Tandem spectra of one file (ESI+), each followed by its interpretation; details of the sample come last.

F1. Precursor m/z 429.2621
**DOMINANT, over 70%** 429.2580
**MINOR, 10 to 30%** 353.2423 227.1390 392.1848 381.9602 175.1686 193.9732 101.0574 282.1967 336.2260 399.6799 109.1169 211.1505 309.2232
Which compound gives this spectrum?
Best ion formula, uncertain: C24H38NaO5+. A better scan would help confirm this. Retention time: 6.3 min.

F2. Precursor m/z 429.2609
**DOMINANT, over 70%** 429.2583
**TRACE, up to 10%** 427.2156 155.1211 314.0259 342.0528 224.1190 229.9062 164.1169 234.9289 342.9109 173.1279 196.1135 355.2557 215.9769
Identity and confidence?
The ion is C24H38NaO5+. A better scan would help confirm this. Retention time: 6.3 min.

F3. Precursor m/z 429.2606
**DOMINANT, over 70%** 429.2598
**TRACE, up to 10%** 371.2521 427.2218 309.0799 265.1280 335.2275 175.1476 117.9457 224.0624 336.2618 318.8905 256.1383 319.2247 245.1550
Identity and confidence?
The ion is C24H38NaO5+. A better scan would help confirm this. Retention time: 6.4 min.

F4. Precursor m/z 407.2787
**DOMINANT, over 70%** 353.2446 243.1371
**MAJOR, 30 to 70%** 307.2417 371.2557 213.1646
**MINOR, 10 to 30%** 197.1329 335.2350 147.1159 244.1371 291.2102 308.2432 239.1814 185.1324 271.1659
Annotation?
Likely 3-alpha-7-beta-12-keto, CC(CCC(=O)O)C1CCC2C3C(O)CC4CC(O)CCC4(C)C3CC(=O)C12C (C24H38O5, [M+H]+). Class: Steroids and steroid derivatives. Retention time: 6.4 min.
Ranked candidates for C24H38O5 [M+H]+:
3-alpha-7-beta-12-keto, CC(CCC(=O)O)C1CCC2C3C(O)CC4CC(O)CCC4(C)C3CC(=O)C12C: 75%
CC(CCC(=O)O)C1CC(=O)C2C3CCC4CC(O)CCC4(C)C3CC(O)C12C: 3%
none of these: 22%
Fragment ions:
371.2557 C24H35O3+ loss of 2 H2O
353.2446 C24H33O2+ loss of 3 H2O
335.2350 C24H31O+ loss of H8O4
307.2417 C23H31+
291.2102 C22H27+
213.1646 C16H21+
197.1329 C15H17+
185.1324 C14H17+
147.1159 C11H15+

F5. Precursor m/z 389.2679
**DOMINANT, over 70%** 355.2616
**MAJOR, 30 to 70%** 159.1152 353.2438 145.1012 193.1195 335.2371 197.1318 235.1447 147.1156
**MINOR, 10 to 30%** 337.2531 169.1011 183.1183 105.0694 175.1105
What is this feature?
The ion is C24H37O4+. Retention time: 6.5 min.

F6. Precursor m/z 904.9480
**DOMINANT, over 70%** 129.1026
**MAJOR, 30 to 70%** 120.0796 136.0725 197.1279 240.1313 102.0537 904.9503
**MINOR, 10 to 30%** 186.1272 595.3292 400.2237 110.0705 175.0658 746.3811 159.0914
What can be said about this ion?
Small ions: 102.0537 C4H8NO2+. Retention time: 6.7 min.

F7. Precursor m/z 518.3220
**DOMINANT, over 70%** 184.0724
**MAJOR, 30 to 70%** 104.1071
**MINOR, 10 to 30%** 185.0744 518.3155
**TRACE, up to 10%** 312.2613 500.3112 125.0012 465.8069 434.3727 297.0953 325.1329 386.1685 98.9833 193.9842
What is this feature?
Tentatively the lipid LPC 18:3 (C26H48NO7P, [M+H]+). Retention time: 8.1 min.
Fragment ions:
500.3112 C26H47NO6P+ loss of H2O
193.9842 C4H5NO6P+
184.0724 C5H15NO4P+
104.1071 C5H14NO+
98.9833 H4O4P+

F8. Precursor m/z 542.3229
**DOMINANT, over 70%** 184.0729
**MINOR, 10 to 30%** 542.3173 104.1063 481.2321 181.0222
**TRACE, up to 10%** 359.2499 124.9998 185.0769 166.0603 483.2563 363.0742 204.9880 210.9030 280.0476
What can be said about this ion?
Probably LPC 20:5, C28H48NO7P, as [M+H]+. Retention time: 8.2 min.
Fragment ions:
542.3173 C28H49NO7P+ precursor
204.9880 C6H6O6P+
184.0729 C5H15NO4P+
124.9998 C2H6O4P+
104.1063 C5H14NO+

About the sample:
Species: Mus musculus
Acquired on: maXis
Study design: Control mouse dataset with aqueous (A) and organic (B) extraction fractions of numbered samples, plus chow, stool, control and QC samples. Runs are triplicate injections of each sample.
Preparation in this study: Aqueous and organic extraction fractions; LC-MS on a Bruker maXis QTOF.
This injection: extract: aqueous
Project: Mouse dataset
Tags: Mouse
